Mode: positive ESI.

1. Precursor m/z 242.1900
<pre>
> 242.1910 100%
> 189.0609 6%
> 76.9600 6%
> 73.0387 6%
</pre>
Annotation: Tentative composition C17H24N+. Observed at 9.4 min.

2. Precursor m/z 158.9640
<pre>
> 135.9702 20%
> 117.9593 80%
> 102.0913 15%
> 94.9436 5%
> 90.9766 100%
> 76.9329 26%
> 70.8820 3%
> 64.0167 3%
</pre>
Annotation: Likely inorganic or metal-containing ion. Observed at 9.1 min.

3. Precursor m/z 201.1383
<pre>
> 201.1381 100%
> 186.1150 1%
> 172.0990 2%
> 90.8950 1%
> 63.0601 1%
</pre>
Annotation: Ion C13H17N2+, likely [M+H]+ of C13H16N2; structure open. Observed at 9.4 min.
Fragment ions: 172.0990 = C11H12N2+•; 186.1150 = C12H14N2+•; 201.1381 = C13H17N2+ (precursor)

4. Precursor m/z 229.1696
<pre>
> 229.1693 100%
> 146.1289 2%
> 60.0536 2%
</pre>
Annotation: Tentative composition C15H21N2+. This scan alone may not settle the call. Observed at 8.9 min.

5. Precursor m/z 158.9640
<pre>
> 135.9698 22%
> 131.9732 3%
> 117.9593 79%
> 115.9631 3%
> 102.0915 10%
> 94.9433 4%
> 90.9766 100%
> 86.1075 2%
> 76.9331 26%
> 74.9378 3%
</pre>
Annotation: Likely inorganic or metal-containing ion. Observed at 9.0 min.

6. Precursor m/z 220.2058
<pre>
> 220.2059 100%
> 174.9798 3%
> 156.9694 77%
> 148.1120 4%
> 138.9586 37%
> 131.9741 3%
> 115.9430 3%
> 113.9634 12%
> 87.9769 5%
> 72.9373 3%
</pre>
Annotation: Likely inorganic or metal-containing ion. Observed at 8.9 min.

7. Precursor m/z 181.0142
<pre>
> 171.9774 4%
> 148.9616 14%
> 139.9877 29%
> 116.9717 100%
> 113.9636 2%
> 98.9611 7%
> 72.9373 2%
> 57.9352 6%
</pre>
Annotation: Likely inorganic or metal-containing ion. Observed at 9.0 min.

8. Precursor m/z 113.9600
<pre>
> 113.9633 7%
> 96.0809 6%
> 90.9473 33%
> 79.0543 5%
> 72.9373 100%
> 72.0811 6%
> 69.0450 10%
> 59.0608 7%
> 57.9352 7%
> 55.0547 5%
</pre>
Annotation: Likely inorganic or metal-containing ion. Observed at 9.2 min.

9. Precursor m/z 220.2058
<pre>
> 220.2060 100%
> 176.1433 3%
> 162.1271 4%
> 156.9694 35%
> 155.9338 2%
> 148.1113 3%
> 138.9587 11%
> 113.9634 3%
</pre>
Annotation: Likely inorganic or metal-containing ion. Observed at 9.2 min.

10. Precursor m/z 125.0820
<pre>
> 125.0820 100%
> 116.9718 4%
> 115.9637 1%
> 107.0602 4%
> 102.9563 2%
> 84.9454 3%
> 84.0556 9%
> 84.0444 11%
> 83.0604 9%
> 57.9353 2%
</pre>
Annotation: Tentative composition C5H9N4+. Observed at 9.1 min.

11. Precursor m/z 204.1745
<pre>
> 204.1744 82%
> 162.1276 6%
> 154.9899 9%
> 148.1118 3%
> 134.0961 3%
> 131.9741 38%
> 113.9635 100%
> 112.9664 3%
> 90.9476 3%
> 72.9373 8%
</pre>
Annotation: Tentative composition C14H22N+. The call may need more than this one scan. Some main peaks are unassigned, so the spectrum may be mixed. Observed at 9.2 min.

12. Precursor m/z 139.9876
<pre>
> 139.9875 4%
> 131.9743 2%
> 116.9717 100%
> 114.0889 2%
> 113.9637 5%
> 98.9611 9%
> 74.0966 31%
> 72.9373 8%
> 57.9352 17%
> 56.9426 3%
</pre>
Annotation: Likely inorganic or metal-containing ion. Observed at 8.9 min.

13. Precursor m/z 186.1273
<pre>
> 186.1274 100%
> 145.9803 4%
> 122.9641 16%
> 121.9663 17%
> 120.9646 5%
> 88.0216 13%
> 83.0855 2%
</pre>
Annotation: Likely inorganic or metal-containing ion. This scan alone may not settle the call. Observed at 8.9 min.

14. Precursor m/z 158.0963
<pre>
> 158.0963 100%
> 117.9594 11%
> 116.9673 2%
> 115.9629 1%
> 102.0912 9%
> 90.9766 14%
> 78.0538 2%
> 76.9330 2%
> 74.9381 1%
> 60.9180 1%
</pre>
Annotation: Likely inorganic or metal-containing ion. This scan alone may not settle the call. Observed at 9.4 min.

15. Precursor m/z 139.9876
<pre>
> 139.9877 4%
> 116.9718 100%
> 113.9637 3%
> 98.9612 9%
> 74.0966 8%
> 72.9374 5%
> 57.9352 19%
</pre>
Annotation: Likely inorganic or metal-containing ion. This scan alone may not settle the call. Observed at 9.2 min.

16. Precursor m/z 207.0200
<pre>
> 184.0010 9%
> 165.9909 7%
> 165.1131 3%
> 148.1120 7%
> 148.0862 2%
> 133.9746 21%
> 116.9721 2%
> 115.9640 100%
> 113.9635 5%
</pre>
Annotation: Likely inorganic or metal-containing ion. This scan alone may not settle the call. Observed at 9.2 min.

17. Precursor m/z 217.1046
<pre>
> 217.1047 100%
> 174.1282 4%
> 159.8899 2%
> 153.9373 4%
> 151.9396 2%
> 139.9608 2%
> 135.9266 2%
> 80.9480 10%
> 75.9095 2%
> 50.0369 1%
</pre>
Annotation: Likely inorganic or metal-containing ion. This scan alone may not settle the call. Observed at 9.3 min.

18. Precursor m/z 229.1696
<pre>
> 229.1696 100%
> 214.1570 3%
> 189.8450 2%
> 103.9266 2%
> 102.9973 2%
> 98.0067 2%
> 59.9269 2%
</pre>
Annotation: Tentative composition C15H21N2+. This ion alone may not settle the call. Observed at 9.3 min.

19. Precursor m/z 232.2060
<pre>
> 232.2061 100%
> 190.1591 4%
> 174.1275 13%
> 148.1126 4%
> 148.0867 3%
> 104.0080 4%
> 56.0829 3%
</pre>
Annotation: Ion C16H26N+, likely [M+H]+ of C16H25N; structure open. Observed at 8.9 min.
Fragment ions: 148.1126 = C10H14N+ (C6H12 lost); 174.1275 = C12H16N+ (C4H10 lost); 190.1591 = C13H20N+ (C3H6 lost); 232.2061 = C16H26N+ (precursor)

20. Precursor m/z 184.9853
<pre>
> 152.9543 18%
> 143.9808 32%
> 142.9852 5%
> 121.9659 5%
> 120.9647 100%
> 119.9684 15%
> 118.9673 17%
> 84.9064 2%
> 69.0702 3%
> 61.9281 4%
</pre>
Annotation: Likely inorganic or metal-containing ion. Observed at 9.2 min.

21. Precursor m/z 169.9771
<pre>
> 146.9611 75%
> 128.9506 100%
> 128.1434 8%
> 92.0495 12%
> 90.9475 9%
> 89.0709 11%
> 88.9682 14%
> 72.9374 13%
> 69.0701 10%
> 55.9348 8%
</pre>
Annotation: Likely inorganic or metal-containing ion. Observed at 8.9 min.

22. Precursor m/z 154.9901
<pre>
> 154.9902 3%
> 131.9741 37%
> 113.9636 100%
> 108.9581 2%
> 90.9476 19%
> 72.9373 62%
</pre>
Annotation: Likely inorganic or metal-containing ion. Observed at 8.9 min.

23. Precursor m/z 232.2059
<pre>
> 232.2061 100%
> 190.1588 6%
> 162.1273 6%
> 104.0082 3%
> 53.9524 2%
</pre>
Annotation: Ion C16H26N+, likely [M+H]+ of C16H25N; structure open. Observed at 9.1 min.
Fragment ions: 162.1273 = C11H16N+ (C5H10 lost); 190.1588 = C13H20N+ (C3H6 lost); 232.2061 = C16H26N+ (precursor)
Chance of each structure for C16H25N [M+H]+: CC(=CC=CC(C)C)C1CCC(C)(C#N)CC1, p=7%; 3,3-dimethyl-1-(2-methyl-5-propan-2-ylphenyl)pyrrolidine, Cc1ccc(C(C)C)cc1N1CCC(C)(C)C1, p=5%; something else, p=88%

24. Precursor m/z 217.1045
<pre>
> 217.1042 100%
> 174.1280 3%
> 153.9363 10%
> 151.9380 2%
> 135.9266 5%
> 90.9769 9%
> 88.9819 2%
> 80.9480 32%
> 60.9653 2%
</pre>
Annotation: Likely inorganic or metal-containing ion. Observed at 8.9 min.

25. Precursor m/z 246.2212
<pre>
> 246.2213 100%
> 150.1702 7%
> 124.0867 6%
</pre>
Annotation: Composition C17H28N+; not identified further. This scan alone may not settle the call. Observed at 9.3 min.

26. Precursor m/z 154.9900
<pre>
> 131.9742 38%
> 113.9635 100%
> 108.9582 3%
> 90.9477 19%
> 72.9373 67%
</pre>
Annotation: Likely inorganic or metal-containing ion. Observed at 9.2 min.

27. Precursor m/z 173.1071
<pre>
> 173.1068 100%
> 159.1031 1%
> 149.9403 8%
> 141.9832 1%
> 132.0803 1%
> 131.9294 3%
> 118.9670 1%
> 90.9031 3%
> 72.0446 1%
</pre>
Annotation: Likely inorganic or metal-containing ion. Observed at 9.0 min.

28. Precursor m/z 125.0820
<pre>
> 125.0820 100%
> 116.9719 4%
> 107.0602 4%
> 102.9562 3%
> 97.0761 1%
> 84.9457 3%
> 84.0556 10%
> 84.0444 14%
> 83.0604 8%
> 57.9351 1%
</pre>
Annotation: Tentative composition C5H9N4+. Observed at 9.2 min.

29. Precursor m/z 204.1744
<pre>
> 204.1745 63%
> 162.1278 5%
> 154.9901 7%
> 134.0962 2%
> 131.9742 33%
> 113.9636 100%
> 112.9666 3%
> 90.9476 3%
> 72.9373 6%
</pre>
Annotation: Tentative composition C14H22N+. The call may need more than this one scan. Some main peaks are unassigned, so the spectrum may be mixed. Observed at 9.0 min.

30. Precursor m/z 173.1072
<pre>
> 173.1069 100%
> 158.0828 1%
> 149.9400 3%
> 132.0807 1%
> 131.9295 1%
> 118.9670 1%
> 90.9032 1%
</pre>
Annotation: Likely inorganic or metal-containing ion. Observed at 9.4 min.

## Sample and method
Species: Rattus norvegicus
Mass spectrometer: Q Exactive
Study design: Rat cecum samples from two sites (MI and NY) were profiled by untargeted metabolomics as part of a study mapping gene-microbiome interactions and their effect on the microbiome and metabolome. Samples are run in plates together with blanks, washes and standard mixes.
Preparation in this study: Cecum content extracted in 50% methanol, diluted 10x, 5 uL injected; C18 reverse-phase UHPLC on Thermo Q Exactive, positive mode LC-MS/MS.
Sample metadata: setting: site MI; method: C18 reverse phase, positive mode, Q Exactive; material: cecum; extract: 50% MeOH
Dataset: CMI - SEED - Cecum Metabolomics
